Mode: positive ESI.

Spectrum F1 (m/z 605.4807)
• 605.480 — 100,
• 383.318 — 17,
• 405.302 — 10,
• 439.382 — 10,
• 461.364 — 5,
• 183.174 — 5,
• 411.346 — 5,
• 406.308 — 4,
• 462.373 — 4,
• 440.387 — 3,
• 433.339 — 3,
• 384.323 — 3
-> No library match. Ranked ion formulas (unconfirmed): C37H65O6+ (94% of fragment height). tR 12.3 min.

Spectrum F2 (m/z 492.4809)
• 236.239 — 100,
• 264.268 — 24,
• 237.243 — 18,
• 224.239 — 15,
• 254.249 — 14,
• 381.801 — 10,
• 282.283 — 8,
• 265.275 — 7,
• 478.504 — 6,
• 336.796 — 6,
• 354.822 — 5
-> A weak lead: Cer 32:1;O2, C32H63NO3, [M+H-H2O]+. (p = 0.58). tR 10.8 min.
Annotated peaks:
- m/z 224.239 C15H30N+
- m/z 236.239 C16H30N+
- m/z 254.249 C16H32NO+
- m/z 264.268 C18H34N+

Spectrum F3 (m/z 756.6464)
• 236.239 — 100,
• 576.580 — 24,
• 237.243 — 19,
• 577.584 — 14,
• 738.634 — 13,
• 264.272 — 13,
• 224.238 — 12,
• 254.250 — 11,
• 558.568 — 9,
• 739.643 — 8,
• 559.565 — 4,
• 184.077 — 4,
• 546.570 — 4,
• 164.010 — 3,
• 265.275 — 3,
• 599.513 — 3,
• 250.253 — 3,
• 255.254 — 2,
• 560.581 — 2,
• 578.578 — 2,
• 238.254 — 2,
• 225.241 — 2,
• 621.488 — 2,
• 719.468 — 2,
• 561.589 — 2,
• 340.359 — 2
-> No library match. No confident formula. Precursor loses H2O to 738.634, C6H12O6 to 576.580. tR 11.7 min.

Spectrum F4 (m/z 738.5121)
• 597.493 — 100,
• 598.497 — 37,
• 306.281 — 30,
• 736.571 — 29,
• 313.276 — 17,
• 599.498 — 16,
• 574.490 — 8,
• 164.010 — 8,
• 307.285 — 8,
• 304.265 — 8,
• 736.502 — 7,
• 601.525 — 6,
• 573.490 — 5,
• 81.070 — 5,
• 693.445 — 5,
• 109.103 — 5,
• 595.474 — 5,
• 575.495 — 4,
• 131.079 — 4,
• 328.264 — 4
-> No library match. Ranked ion formulas (unconfirmed): C41H72NO10+ (82% of fragment height). Precursor loses C2H8NO4P to 597.493. Fragments with one fitting formula: 81.070 C6H9+. tR 10.6 min.

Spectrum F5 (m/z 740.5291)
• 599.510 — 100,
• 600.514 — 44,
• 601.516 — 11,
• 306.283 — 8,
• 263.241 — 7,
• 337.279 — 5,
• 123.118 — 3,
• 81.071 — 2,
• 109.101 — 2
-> The ion is C41H75NO8P+. tR 11.5 min.

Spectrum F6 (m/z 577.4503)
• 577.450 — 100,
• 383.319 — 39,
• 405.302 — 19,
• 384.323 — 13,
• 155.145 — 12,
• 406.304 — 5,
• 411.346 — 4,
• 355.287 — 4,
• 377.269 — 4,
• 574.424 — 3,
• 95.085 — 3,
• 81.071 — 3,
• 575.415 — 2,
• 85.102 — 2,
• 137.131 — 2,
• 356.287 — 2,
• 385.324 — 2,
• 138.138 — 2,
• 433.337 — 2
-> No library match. No confident formula. Fragments with one fitting formula: 85.102 C6H13+, 81.071 C6H9+. tR 11.7 min.

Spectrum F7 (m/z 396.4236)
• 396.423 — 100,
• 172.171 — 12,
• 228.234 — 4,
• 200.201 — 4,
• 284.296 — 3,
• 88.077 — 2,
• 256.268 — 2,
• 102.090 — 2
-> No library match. No confident formula. Fragments with one fitting formula: 172.171 C10H22NO+, 88.077 C4H10NO+. tR 10.8 min.

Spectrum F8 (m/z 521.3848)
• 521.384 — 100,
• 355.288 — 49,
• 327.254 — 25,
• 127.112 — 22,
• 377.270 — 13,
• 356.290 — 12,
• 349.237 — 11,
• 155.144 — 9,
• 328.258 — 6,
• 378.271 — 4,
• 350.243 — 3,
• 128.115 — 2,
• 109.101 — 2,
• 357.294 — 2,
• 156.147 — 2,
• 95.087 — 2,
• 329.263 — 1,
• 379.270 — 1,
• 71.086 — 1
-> The ion is C29H54NaO6+. tR 10.7 min.

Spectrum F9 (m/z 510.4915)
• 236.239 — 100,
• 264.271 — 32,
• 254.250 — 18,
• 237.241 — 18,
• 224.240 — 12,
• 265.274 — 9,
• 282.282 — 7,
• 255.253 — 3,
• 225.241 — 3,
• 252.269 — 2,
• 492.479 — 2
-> Best ion formula, uncertain: C32H64NO3+. Another ion of the same compound would help confirm this. (p = 0.53). tR 10.8 min.
Annotated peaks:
- m/z 236.239 C16H30N+
- m/z 254.250 C16H32NO+

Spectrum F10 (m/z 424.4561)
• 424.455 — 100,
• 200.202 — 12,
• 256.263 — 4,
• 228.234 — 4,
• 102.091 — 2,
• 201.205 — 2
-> Tentatively N-hexadecyldodecanamide, CCCCCCCCCCCCCCCCNC(=O)CCCCCCCCCCC or a related isomer (C28H57NO, [M+H]+). (p = 0.51). tR 11.4 min.
Structure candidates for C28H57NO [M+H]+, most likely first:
- N-hexadecyldodecanamide, CCCCCCCCCCCCCCCCNC(=O)CCCCCCCCCCC 41%
- N-dodecylhexadecanamide, CCCCCCCCCCCCCCCC(=O)NCCCCCCCCCCCC 14%
- N-tetradecyltetradecanamide, CCCCCCCCCCCCCCNC(=O)CCCCCCCCCCCCC 10%
- N,N-dioctyldodecanamide, CCCCCCCCCCCC(=O)N(CCCCCCCC)CCCCCCCC 4%
- other 31%
Annotated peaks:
- m/z 102.091 C5H12NO+
- m/z 200.202 C12H26NO+
- m/z 228.234 C14H30NO+ loss of C14H28
- m/z 256.263 C16H34NO+ loss of C12H24
- m/z 424.455 precursor

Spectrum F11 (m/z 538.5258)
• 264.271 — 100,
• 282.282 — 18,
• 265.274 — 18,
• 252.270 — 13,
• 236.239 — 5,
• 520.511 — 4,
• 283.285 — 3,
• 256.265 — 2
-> Likely the lipid Cer 34:1;O2 (C34H67NO3, [M+H]+). tR 11.3 min.

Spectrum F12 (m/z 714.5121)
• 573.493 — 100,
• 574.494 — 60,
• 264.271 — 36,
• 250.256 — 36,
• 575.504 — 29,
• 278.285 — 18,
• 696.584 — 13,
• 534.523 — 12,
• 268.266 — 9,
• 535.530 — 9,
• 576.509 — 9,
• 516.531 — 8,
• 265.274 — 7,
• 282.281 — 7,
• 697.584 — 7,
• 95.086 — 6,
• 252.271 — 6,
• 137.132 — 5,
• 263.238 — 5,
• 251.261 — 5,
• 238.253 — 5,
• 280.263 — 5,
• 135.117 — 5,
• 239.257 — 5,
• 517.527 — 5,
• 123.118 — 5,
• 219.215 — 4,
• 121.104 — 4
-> Best ion formula, uncertain: C39H73NO8P+. tR 10.7 min.

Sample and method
Source given for the study: food metagenome
Mass spectrometer: maXis
Preparation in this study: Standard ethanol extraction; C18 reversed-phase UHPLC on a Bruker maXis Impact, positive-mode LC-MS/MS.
Material: foal milk replacer
Method: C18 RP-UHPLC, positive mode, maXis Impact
Extract: ethanol
Data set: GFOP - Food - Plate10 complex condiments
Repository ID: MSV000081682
